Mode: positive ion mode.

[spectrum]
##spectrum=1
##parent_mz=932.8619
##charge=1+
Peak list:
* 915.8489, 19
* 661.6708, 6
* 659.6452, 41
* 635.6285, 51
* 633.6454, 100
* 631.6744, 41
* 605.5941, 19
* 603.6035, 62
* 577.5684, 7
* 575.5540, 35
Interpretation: Tentative composition C59H114NO6+. RT = 1778 s

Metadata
Acquired on: LTQ Velos ETD
Sample: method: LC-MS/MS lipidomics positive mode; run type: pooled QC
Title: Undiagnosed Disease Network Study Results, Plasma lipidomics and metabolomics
